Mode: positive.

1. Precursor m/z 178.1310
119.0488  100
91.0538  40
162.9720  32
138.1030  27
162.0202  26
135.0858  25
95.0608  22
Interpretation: Unassigned. Eluted at 5.6 min.

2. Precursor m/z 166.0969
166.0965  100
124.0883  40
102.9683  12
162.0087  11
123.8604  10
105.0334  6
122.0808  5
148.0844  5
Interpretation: Tentative composition C8H12N3O+. A better scan would help confirm this. Eluted at 6.1 min.

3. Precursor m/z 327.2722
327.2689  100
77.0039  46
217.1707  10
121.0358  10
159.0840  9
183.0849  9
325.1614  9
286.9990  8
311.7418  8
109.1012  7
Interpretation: Fragments with one fitting formula: 109.1012 C8H13+. Eluted at 6.5 min.

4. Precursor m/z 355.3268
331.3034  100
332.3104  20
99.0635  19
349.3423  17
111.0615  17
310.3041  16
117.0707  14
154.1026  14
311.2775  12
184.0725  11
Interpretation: Mass differences fit CH3NO to 310.3041. Eluted at 7.7 min.

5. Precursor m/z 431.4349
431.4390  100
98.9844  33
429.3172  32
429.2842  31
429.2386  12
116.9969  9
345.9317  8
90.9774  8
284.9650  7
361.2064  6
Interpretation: Unknown. Eluted at 9.5 min.

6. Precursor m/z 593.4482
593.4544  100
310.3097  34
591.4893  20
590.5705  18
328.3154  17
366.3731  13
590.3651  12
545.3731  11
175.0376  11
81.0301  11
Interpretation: No confident match or formula. Eluted at 10.0 min.

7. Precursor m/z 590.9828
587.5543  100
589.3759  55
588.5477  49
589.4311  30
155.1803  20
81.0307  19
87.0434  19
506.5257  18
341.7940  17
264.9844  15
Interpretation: Fragments with one fitting formula: 87.0434 C4H7O2+. Eluted at 10.3 min.

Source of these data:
Instrument: maXis
Study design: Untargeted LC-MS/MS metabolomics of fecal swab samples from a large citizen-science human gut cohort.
Run type: blank
Study: AmericanGut3K dataset
